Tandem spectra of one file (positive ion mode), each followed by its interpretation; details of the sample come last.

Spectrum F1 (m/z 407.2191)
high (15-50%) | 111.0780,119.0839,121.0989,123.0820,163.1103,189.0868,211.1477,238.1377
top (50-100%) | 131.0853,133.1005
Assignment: By mass alone: 131.0853 C10H11+. No confident formula. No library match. RT = 10.9 min

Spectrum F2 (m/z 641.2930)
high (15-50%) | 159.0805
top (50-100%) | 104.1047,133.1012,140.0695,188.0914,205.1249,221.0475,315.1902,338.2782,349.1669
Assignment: No confident formula. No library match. RT = 10.9 min

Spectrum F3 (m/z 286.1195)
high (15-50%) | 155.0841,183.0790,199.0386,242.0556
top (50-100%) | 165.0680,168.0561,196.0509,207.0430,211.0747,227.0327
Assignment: Candidate ion formulas, none certain: C13H21NO4P+ 0.53. The first would be C13H20NO4P as [M+H]+. Under C13H21NO4P+: peaks explained: 242.0556 C10H13NO4P+, 183.0790 C13H11O+, 155.0841 C12H11+. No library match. RT = 10.9 min

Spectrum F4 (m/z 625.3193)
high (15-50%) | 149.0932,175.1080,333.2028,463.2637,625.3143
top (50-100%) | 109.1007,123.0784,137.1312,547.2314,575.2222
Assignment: The ion is C30H50NaO12+. A better scan would help confirm this. RT = 10.9 min

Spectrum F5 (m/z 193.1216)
mid (4-15%) | 101.0372 [C8H5+ (loss of C4H12O2)],102.0481,117.0714,121.0650 [C8H9O+ (loss of C4H8O)],129.0710,165.0719
high (15-50%) | 105.0701 [C8H9+ (loss of C4H8O2)],115.0556,131.0498
top (50-100%) | 123.0437 [C7H7O2+ (loss of C5H10)]
Assignment: Ion C12H17O2+, likely [M+H]+ of C12H16O2; structure open. RT = 11.0 min.
Chance of each structure for C12H16O2 [M+H]+: Isoamyl benzoate, CC(C)CCOC(=O)c1ccccc1 11%; Pentyl benzoate, CCCCCOC(=O)c1ccccc1 6%; none of these 83%

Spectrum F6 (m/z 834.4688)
mid (4-15%) | 109.1012 [C8H13+],163.0595 [C6H11O5+],257.2452 [C16H33O2+],331.2821 [C19H39O4+],401.2870 [C22H41O6+]
high (15-50%) | 127.0379 [C6H7O3+],145.0486 [C6H9O4+],239.2359 [C16H31O+]
top (50-100%) | 313.2725 [C19H37O3+]
Assignment: Ion C37H72NO19+, likely [M+NH4]+ of C37H68O19; structure open. Likely class: Glycerolipids. A better scan would help confirm this. RT = 11.0 min

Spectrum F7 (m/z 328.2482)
high (15-50%) | 105.0695 [C8H9+],109.0642 [C7H9O+],117.0687 [C9H9+],119.0844 [C9H11+],121.1006,145.1018,153.0623
top (50-100%) | 107.0491 [C7H7O+],107.0851 [C8H11+],131.0838
Assignment: Ion C18H34NO4+, likely [M+NH4]+ of C18H30O4; structure open. RT = 11.0 min

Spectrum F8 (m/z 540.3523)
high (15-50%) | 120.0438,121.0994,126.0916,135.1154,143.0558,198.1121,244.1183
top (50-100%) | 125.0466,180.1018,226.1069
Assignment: No confident formula. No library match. RT = 11.1 min

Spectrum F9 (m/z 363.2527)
mid (4-15%) | 105.0693 [C8H9+],106.0769,107.0848 [C8H11+],135.0786,149.0589 [C9H9O2+],149.0947 [C10H13O+],151.0762,162.0660
high (15-50%) | 135.1165 [C10H15+]
top (50-100%) | 191.1064 [C12H15O2+]
Assignment: Best ion formula, uncertain: C22H35O4+. RT = 11.1 min

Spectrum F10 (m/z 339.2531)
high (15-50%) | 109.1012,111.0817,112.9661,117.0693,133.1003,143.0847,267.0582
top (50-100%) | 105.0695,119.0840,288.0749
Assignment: By mass alone: 117.0693 C9H9+, 109.1012 C8H13+, 105.0695 C8H9+. No confident formula. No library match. RT = 11.2 min

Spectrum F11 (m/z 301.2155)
high (15-50%) | 107.0848 [C8H11+],109.1011 [C8H13+],117.0686 [C9H9+],119.0848 [C9H11+],121.1002,131.0825,133.1003,143.0853 [C11H11+],145.1022
top (50-100%) | 105.0696 [C8H9+]
Assignment: [M+H]+ of C20H28O2; a weak lead is Grandiflorenic acid, C=C1CC23CCC4C(C)(C(=O)O)CCCC4(C)C2=CCC1C3 or something close to it. RT = 11.2 min.
Chance of each structure for C20H28O2 [M+H]+: Grandiflorenic acid, C=C1CC23CCC4C(C)(C(=O)O)CCCC4(C)C2=CCC1C3 20%; Etynodiol, C#CC1(O)CCC2C3CCC4=CC(O)CCC4C3CCC21C 4%; none of these 76%

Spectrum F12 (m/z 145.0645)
mid (4-15%) | 101.0375 [C8H5+ (loss of C2H4O)],128.0483,128.0604
high (15-50%) | 102.0458 [C8H6+•],103.0527
top (50-100%) | 115.0532 [C9H7+ (loss of CH2O)]
Assignment: Ion C10H9O+, likely [M+H]+ of C10H8O; structure open. RT = 11.2 min

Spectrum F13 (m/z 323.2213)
mid (4-15%) | 113.0582 [C6H9O2+],119.0839,171.0806 [C12H11O+],211.0744,265.0479
high (15-50%) | 109.0647 [C7H9O+],109.1014 [C8H13+],157.0999 [C12H13+],181.0643
top (50-100%) | 137.0586 [C8H9O2+]
Assignment: [M+H]+ of C19H30O4; a weak lead is Rapanone, CCCCCCCCCCCCCC1=C(O)C(=O)C=C(O)C1=O or something close to it. RT = 11.2 min.
Chance of each structure for C19H30O4 [M+H]+: Rapanone, CCCCCCCCCCCCCC1=C(O)C(=O)C=C(O)C1=O 56%; none of these 44%

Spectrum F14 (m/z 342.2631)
mid (4-15%) | 159.1175
high (15-50%) | 107.0495 [C7H7O+],107.0848 [C8H11+],109.1003 [C8H13+],121.0994,129.0686 [C10H9+]
top (50-100%) | 105.0694 [C8H9+],117.0696 [C9H9+],119.0843 [C9H11+],131.0845 [C10H11+]
Assignment: Best ion formula, uncertain: C19H36NO4+. RT = 11.3 min

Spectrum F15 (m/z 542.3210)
mid (4-15%) | 131.0821,203.1050 [C13H15O2+],227.1419 [C16H19O+],240.1006 [C15H14NO2+],337.2708 [C21H37O3+]
high (15-50%) | 146.9823,483.2467 [C25H40O7P+ (loss of C3H9N)]
top (50-100%) | 104.1063 [C5H14NO+]
Assignment: Tentatively the lipid LPC 20:5 (C28H48NO7P, [M+H]+). RT = 11.3 min

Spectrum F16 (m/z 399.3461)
mid (4-15%) | 109.0989,115.0536 [C9H7+],121.0999,133.1012,139.1131,143.0832,145.1014 [C11H13+],198.1393
high (15-50%) | 111.0430 [C6H7O2+]
top (50-100%) | 101.0590 [C5H9O2+]
Assignment: Ion C24H47O4+, likely [M+H]+ of C24H46O4; structure open. RT = 11.3 min

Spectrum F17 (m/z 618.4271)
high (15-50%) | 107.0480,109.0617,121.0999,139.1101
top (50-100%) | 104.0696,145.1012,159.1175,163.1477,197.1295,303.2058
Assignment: By mass alone: 163.1477 C12H19+, 104.0696 C4H10NO2+. No confident formula. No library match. RT = 11.3 min

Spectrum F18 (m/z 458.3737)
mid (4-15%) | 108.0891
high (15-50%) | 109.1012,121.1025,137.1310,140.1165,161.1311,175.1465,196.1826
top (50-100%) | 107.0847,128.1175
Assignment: By mass alone: 161.1311 C12H17+, 128.1175 C6H14N3+, 109.1012 C8H13+, 107.0847 C8H11+. Candidate ion formulas, none certain: C28H48N3O2+ 0.08. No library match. RT = 11.3 min

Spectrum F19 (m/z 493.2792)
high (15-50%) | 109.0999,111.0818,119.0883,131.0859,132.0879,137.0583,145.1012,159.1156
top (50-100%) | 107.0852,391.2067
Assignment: Best ion formula, uncertain: C27H41O8+. RT = 11.4 min

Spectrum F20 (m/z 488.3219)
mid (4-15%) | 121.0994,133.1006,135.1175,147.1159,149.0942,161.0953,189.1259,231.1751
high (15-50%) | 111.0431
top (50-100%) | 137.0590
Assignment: By mass alone: 147.1159 C11H15+, 111.0431 C6H7O2+. No confident formula. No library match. RT = 11.4 min

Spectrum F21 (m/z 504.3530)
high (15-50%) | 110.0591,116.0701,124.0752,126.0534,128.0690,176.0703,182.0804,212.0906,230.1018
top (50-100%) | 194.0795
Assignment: By mass alone: 124.0752 C7H10NO+, 116.0701 C5H10NO2+, 110.0591 C6H8NO+. No confident formula. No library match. RT = 11.4 min

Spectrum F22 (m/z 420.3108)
mid (4-15%) | 107.0848 [C8H11+],109.1011 [C8H13+],119.0845 [C9H11+],122.0229 [C6H4NO2+],161.1296
high (15-50%) | 114.0549 [C5H8NO2+]
top (50-100%) | 114.0905 [C6H12NO+],142.0860 [C7H12NO2+],160.0961 [C7H14NO3+]
Assignment: Ion C25H42NO4+, likely [M+H]+ of C25H41NO4; structure open. RT = 11.4 min

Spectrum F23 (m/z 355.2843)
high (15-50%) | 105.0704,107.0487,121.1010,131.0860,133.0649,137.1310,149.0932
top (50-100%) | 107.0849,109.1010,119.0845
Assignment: By mass alone: 119.0845 C9H11+, 109.1010 C8H13+, 107.0849 C8H11+, 107.0487 C7H7O+. No confident formula. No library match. RT = 11.4 min

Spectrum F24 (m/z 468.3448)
mid (4-15%) | 166.0617 [C5H13NO3P+]
high (15-50%) | 124.9989 [C2H6O4P+],184.0725 [C5H15NO4P+]
top (50-100%) | 104.1063 [C5H14NO+]
Assignment: Likely the lipid LPC O-15:0 (C23H50NO6P, [M+H]+). RT = 11.4 min

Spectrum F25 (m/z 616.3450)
mid (4-15%) | 121.0995,134.0573,140.0701 [C7H10NO2+],170.0795 [C8H12NO3+],294.0694,514.2871
high (15-50%) | 106.0641 [C7H8N+],122.0598 [C7H8NO+],188.0907 [C8H14NO4+]
top (50-100%) | 313.2723 [C19H37O3+]
Assignment: Ion C27H55NO12P+, likely [M+H]+ of C27H54NO12P; structure open. A better scan would help confirm this. RT = 11.5 min.
Chance of each structure for C27H54NO12P [M+H]+: CCCCCCCCCCCCCCCC(=O)OCC(O)COP(=O)(O)OCCNCC1(O)OCC(O)C(O)C1O 21%; CCCCCCCCCCCCCCCC(=O)OC(CO)COP(=O)(O)OCCNCC1(O)OCC(O)C(O)C1O 8%; none of these 71%

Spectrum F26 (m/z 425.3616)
high (15-50%) | 109.1014 [C8H13+],127.0740 [C7H11O2+],133.1002,135.1149,149.1312 [C11H17+],171.1142
top (50-100%) | 105.0695 [C8H9+],107.0848 [C8H11+],109.0642 [C7H9O+],121.1007
Assignment: Best ion formula, uncertain: C26H49O4+. RT = 11.5 min

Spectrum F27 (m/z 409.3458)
high (15-50%) | 121.0994,147.1158 [C11H15+],159.1172,161.1333,171.1144,187.1474 [C14H19+]
top (50-100%) | 105.0698 [C8H9+],107.0850 [C8H11+],109.1000 [C8H13+],119.0849 [C9H11+]
Assignment: Best ion formula, uncertain: C29H45O+. RT = 11.5 min

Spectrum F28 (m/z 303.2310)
high (15-50%) | 103.0529 [C8H7+],104.0653,107.0493 [C7H7O+],117.0698 [C9H9+],173.0611,184.0482,187.0385,245.0427
top (50-100%) | 105.0698 [C8H9+],119.0842 [C9H11+]
Assignment: Ion C20H31O2+, likely [M+H]+ of C20H30O2; structure open. RT = 11.6 min.
Chance of each structure for C20H30O2 [M+H]+: Methyl-1-testosterone, CC12C=CC(=O)CC1CCC1C2CCC2(C)C1CCC2(C)O 17%; Metenolone, CC1=CC(=O)CC2CCC3C4CCC(O)C4(C)CCC3C12C 9%; none of these 74%

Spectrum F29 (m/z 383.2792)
high (15-50%) | 109.1011 [C8H13+],111.0798 [C7H11O+],123.1155 [C9H15+],125.0956 [C8H13O+],135.0803 [C9H11O+],159.1135,167.1439
top (50-100%) | 107.0852 [C8H11+],121.1008,149.1314 [C11H17+]
Assignment: Best ion formula, uncertain: C22H39O5+. RT = 11.6 min

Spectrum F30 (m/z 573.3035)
mid (4-15%) | 109.0282 [C6H5O2+],109.1010 [C8H13+],123.1163 [C9H15+]
high (15-50%) | 155.0099 [C3H8O5P+]
top (50-100%) | 313.2727 [C19H37O3+]
Assignment: Likely the lipid LPI 16:0 (C25H49O12P, [M+H]+). RT = 11.6 min

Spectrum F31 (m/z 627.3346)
mid (4-15%) | 109.1012 [C8H13+],137.0597 [C8H9O2+],161.0952 [C11H13O+],235.1444,303.0481 [C15H11O7+],333.1700,627.3359 [C30H52NaO12+ precursor]
high (15-50%) | 203.0517 [C6H12NaO6+],447.2696 [C24H40NaO6+]
top (50-100%) | 465.2784 [C24H42NaO7+]
Assignment: Ion C30H52NaO12+, likely [M+Na]+ of C30H52O12; structure open. RT = 11.7 min.
Chance of each structure for C30H52O12 [M+Na]+: CCCCCC=CCC=CCCCCCCCC(=O)OCC1(OC2OC(CO)C(O)C(O)C2O)OC(CO)C(O)C1O 16%; CCCCCC=CCC=CCCCCCCCC(=O)OCC1OC(CO)(OC2OC(CO)C(O)C(O)C2O)C(O)C1O 5%; CCCCCC=CCC=CCCCCCCCC(=O)C1(O)C(O)C(CO)OC(OC2(CO)OC(CO)C(O)C2O)C1O 4%; CCCCCC=CCC=CCCCCCCCC(=O)OCC1OC(OC2(CO)OC(CO)C(O)C2O)C(O)C(O)C1O 4%; CCCCCC=CCC=CCCCCCCCC(=O)OC1C(O)C(CO)OC1(CO)OC1OC(CO)C(O)C(O)C1O 3%; none of these 68%

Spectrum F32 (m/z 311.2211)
high (15-50%) | 105.0695 [C8H9+],109.1006 [C8H13+],111.0432 [C6H7O2+],123.0791 [C8H11O+],125.0578,131.0849 [C10H11+],135.0791 [C9H11O+],145.1024,149.0932
top (50-100%) | 107.0849 [C8H11+]
Assignment: Ion C18H31O4+, likely [M+H]+ of C18H30O4; structure open. RT = 11.7 min

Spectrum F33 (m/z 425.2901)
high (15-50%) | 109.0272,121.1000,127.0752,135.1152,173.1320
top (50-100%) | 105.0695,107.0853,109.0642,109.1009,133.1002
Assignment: By mass alone: 173.1320 C13H17+, 127.0752 C7H11O2+, 109.1009 C8H13+, 109.0642 C7H9O+, 107.0853 C8H11+, 105.0695 C8H9+. Candidate ion formulas, none certain: C25H37N4O2+ 0.15; C24H41O6+ 0.10. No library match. RT = 11.7 min

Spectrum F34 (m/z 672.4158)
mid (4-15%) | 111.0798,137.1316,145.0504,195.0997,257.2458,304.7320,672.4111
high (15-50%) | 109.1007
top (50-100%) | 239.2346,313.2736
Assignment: Best ion formula, uncertain: C31H62NO14+. RT = 11.7 min

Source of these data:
Species: Oldenlandia diffusa
MS platform: 6545 Q-TOF LC/MS
Preparation in this study: 50% ethanol extract; LC-Q-TOF (Agilent 6545), positive ion mode, data-dependent acquisition.
Extract: 50% ethanol
Material: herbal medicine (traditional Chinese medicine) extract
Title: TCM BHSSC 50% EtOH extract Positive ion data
Keywords: TCM, 50% EtOH extract
